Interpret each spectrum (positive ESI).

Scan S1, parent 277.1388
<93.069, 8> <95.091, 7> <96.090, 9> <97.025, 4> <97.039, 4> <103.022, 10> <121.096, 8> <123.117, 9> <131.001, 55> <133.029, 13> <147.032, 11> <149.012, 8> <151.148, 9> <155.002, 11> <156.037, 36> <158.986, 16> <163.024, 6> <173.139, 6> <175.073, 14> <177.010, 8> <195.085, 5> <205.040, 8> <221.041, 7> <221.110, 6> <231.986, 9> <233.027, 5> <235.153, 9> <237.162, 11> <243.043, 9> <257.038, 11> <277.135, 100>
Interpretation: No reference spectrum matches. No confident formula. Observed at 7.1 min.

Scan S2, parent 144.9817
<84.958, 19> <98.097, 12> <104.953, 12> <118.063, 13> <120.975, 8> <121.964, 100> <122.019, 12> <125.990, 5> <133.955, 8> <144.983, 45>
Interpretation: Ion formula probably C5H2N2NaS+. A better scan would help confirm this. Some main peaks are unassigned, so the spectrum may be mixed. Observed at 7.3 min.

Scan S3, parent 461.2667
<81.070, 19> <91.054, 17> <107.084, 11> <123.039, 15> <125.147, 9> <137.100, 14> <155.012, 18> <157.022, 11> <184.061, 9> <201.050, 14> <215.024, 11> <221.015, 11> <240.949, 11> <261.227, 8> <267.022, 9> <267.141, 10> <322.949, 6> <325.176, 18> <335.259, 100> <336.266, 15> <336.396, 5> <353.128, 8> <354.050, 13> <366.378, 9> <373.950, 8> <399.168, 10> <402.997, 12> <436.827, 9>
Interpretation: Likely formula C23H41O7P ([M+H]+, ion C23H42O7P+). Observed at 7.4 min.
Peak assignments: m/z 335.259 C21H35O3+ loss of C2H7O4P; m/z 325.176 C14H30O6P+ loss of C9H12O; m/z 107.084 C8H11+; m/z 91.054 C7H7+; m/z 81.070 C6H9+
Chance of each structure for C23H41O7P [M+H]+: CCC=CCC=CCC=CCCCCCCCC(=O)OCC(O)COP(=O)(O)OCC, p=31%; CCCCCC=CCC=CCC=CCCCCC(=O)OCC(O)COP(=O)(O)OCC, p=22%; Cyclipostin A, CCCCC(O)CCCCCCCCCCCOP1(=O)OCC2COC(=O)C2=C(C)O1, p=12%; Cyclipostin C, CCC(O)CCCCCCCCCCCCCOP1(=O)OCC2COC(=O)C2=C(C)O1, p=5%; none of these, p=30%

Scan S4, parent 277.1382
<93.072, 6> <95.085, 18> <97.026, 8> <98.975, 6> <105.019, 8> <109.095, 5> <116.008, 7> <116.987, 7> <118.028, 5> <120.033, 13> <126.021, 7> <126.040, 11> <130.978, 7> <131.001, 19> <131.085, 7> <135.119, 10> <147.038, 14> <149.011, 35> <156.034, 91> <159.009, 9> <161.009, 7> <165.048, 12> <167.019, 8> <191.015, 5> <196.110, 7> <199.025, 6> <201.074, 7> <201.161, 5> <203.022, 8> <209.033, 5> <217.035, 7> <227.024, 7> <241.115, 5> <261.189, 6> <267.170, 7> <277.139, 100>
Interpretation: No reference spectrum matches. No confident formula. Observed at 6.9 min.

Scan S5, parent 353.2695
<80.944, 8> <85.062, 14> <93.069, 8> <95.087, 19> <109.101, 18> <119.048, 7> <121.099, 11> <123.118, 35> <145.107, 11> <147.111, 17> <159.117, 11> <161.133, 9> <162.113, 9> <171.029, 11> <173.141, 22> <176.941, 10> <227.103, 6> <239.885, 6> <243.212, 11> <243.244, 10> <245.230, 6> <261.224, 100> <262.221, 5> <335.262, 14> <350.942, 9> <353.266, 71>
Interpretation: The ion is C21H37O4+. Some main peaks are unassigned, so the spectrum may be mixed. Observed at 6.4 min.

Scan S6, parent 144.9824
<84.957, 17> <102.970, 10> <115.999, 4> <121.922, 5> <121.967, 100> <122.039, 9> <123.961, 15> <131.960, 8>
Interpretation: Likely inorganic or metal-containing ion. Observed at 7.5 min.

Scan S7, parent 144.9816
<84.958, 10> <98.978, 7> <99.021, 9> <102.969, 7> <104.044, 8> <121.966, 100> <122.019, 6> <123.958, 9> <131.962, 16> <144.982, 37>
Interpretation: Likely inorganic or metal-containing ion. Observed at 7.5 min.

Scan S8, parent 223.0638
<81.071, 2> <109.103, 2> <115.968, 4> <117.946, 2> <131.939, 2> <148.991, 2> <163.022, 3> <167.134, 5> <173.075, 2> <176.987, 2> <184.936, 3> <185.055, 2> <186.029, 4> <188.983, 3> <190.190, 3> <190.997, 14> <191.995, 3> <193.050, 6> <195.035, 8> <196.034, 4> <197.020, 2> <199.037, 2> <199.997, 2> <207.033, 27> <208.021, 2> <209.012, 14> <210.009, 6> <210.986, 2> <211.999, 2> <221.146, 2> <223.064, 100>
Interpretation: Likely siloxane background ion. A better scan would help confirm this. Observed at 6.6 min.

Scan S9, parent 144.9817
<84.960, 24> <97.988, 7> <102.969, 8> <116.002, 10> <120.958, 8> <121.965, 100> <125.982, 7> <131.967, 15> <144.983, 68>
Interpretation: Likely inorganic or metal-containing ion. Observed at 7.5 min.

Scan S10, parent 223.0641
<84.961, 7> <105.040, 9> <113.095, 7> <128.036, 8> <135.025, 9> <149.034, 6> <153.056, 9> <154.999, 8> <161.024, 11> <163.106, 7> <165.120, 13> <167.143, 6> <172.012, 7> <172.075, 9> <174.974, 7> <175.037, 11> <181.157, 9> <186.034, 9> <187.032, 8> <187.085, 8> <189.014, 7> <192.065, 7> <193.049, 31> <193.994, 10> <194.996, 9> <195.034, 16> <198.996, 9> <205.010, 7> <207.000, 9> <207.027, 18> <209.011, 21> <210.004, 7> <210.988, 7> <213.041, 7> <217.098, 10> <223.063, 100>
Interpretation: Likely siloxane background ion. A better scan would help confirm this. Observed at 6.6 min.

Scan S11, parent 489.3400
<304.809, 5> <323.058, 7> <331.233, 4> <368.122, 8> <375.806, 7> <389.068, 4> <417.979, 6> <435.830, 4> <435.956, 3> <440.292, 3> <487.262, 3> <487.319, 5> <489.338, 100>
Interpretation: Ion formula probably C24H50NaO8+. Another ion of the same compound would help confirm this. Observed at 6.6 min.

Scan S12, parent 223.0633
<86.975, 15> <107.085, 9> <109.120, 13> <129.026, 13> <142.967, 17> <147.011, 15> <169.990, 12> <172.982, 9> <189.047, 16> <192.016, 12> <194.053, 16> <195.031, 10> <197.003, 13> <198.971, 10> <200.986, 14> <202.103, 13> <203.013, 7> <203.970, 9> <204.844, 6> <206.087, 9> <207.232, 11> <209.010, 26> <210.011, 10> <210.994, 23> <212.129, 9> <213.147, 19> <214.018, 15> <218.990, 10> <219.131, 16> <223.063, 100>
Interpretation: Likely siloxane background ion. A better scan would help confirm this. Observed at 6.7 min.

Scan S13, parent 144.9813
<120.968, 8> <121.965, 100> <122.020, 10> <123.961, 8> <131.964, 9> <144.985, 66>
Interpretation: Likely inorganic or metal-containing ion. Observed at 7.9 min.

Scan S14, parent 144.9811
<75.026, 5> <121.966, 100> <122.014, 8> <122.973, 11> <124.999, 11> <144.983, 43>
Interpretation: Ion formula probably C2H7ClO3P+. Some main peaks are unassigned, so the spectrum may be mixed. Observed at 7.4 min.

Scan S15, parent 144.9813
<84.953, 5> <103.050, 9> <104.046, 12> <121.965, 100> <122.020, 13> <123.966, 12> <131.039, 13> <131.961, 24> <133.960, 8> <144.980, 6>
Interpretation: Likely inorganic or metal-containing ion. Observed at 6.9 min.

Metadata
Species: Citrus medica
Mass spectrometer: maXis 4G
Extract: ethanol
Material: leaf
Strain: Citron
Study: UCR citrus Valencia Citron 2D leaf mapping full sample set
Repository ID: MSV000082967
